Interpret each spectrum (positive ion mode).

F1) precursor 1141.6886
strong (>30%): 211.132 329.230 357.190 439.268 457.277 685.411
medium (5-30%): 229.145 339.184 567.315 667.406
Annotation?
Ion C60H101O20+, likely [M+H]+ of C60H100O20; structure open. Confidence 0.74. Elutes at 552 s.
Fragment ions: 211.132: C12H19O3+; 357.190: C18H29O7+; 439.268: C24H39O7+; 457.277: C24H41O8+; 667.406: C36H59O11+

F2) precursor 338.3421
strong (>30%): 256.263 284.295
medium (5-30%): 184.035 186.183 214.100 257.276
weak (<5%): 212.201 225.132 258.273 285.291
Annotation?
Tentative composition C22H44NO+. Confidence 0.86. Elutes at 565 s.
Fragment ions: 212.201: C13H26NO+ (loss of C9H18); 256.263: C16H34NO+ (loss of C6H10); 284.295: C18H38NO+ (loss of C4H6)

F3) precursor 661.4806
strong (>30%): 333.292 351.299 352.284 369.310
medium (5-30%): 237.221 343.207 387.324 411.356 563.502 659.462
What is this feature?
Tentative composition C36H70O8P+. Elutes at 557 s.

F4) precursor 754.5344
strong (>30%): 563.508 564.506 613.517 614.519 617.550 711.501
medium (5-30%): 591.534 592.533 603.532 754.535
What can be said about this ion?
Tentatively the lipid PE 35:1 (C40H78NO8P, [M+Na]+). Confidence 0.57. Elutes at 576 s.
Fragment ions: 563.508: C39H65NO+•; 613.517: C38H70NaO4+ (loss of C2H8NO4P); 754.535: C40H78NNaO8P+ (precursor)

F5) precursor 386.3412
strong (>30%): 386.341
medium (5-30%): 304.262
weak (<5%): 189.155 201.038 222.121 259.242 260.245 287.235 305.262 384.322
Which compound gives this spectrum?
Tentative composition C26H44NO+. This scan alone may not settle the call. Confidence 0.76. Elutes at 550 s.
Fragment ions: 259.242: C19H31+ (loss of C7H13NO); 304.262: C20H34NO+ (loss of C6H10); 386.341: C26H44NO+ (precursor)

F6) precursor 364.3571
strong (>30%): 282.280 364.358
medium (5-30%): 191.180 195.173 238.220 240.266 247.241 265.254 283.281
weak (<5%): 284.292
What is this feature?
Tentative composition C24H46NO+. This scan alone may not settle the call. Elutes at 553 s.

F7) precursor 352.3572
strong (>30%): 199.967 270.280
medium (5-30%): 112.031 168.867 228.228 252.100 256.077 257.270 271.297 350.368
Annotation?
Ion C23H46NO+, likely [M+H]+ of C23H45NO; structure open. This scan alone may not settle the call. Confidence 0.85. Elutes at 574 s.
Structure candidates for C23H45NO [M+H]+, most likely first: N-cyclohexylheptadecanamide, CCCCCCCCCCCCCCCCC(=O)NC1CCCCC1: 0.23; CCCCCCCCCCCCCCCC(=O)N(C)C1CCCCC1 (in silico): 0.03; none of these: 0.74
Fragment ions: 270.280: C17H36NO+ (loss of C6H10)

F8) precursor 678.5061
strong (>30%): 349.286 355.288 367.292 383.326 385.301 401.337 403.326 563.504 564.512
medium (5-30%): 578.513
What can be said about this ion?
The ion is C36H73NO8P+. This scan alone may not settle the call. Elutes at 569 s.

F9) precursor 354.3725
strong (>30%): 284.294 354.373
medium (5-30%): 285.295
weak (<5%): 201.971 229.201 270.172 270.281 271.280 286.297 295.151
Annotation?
Ion C23H48NO+, likely [M+H]+ of C23H47NO; structure open. This scan alone may not settle the call. Confidence 0.83. Elutes at 577 s.
Fragment ions: 284.294: C18H38NO+ (loss of C5H10); 354.373: C23H48NO+ (precursor)

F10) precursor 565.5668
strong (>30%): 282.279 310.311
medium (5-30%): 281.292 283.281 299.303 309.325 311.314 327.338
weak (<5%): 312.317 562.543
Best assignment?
[M+H]+ of C36H72N2O2; probably N-[2-(hexadecanoylamino)ethyl]octadecanamide, CCCCCCCCCCCCCCCCCC(=O)NCCNC(=O)CCCCCCCCCCCCCCC or a near isomer. Confidence 0.73. Elutes at 563 s.
Structure candidates for C36H72N2O2 [M+H]+, most likely first: N-[2-(hexadecanoylamino)ethyl]octadecanamide, CCCCCCCCCCCCCCCCCC(=O)NCCNC(=O)CCCCCCCCCCCCCCC: 0.73; none of these: 0.27
Fragment ions: 282.279: C18H36NO+; 309.325: C20H41N2+; 310.311: C20H40NO+; 327.338: C20H43N2O+

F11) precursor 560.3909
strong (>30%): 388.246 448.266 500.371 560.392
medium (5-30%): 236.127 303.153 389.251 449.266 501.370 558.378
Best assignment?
Ion C31H55NNaO6+, likely [M+Na]+ of C31H55NO6; structure open. Confidence 0.79. Elutes at 555 s.
Fragment ions: 236.127: C13H18NO3+; 388.246: C21H35NNaO4+ (loss of C10H20O2); 448.266: C23H39NNaO6+ (loss of C8H16); 500.371: C29H51NNaO4+ (loss of C2H4O2); 560.392: C31H55NNaO6+ (precursor)

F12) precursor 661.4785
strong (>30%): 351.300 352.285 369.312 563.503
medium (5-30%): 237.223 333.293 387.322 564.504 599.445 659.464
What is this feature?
Tentative composition C36H70O8P+. Elutes at 574 s.

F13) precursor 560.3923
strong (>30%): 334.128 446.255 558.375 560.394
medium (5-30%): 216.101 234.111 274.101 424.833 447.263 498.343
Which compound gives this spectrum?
Tentative composition C31H55NNaO6+. This scan alone may not settle the call. Elutes at 552 s.

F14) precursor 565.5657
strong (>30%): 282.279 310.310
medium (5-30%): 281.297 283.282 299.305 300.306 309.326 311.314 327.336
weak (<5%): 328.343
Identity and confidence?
[M+H]+ of C36H72N2O2; probably N-[2-(hexadecanoylamino)ethyl]octadecanamide, CCCCCCCCCCCCCCCCCC(=O)NCCNC(=O)CCCCCCCCCCCCCCC or a near isomer. Likely class: Fatty Acyls. Confidence 0.73. Elutes at 566 s.
Structure candidates for C36H72N2O2 [M+H]+, most likely first: N-[2-(hexadecanoylamino)ethyl]octadecanamide, CCCCCCCCCCCCCCCCCC(=O)NCCNC(=O)CCCCCCCCCCCCCCC: 0.73; none of these: 0.27
Fragment ions: 282.279: C18H36NO+; 299.305: C18H39N2O+; 309.326: C20H41N2+; 310.310: C20H40NO+; 327.336: C20H43N2O+

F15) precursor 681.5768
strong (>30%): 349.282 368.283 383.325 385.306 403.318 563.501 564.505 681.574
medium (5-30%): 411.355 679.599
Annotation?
The ion is C40H77N2O6+. This scan alone may not settle the call. Confidence 0.91. Elutes at 562 s.
Structure candidates for C40H76N2O6 [M+H]+, most likely first: CCCCCCCCCCCCCC(CC(=O)NC(CCCN)C(=O)O)OC(=O)C(O)CCCCCCCCC1CC1CCCCCC: 0.16; CCCCCCCCCCCCCC(CC(=O)NC(CCCN)C(=O)O)OC(=O)CC(O)CCCCCCCC1CC1CCCCCC: 0.04; none of these: 0.80
Fragment ions: 368.283: C24H36N2O+•; 383.325: C22H43N2O3+; 385.306: C21H41N2O4+; 681.574: C40H77N2O6+ (precursor)

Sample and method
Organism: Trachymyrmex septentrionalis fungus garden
Instrument: maXis
Extract: dichloromethane/methanol
Method: C18 reversed phase, ESI, maXis Q-TOF
Material: fungus garden
Title: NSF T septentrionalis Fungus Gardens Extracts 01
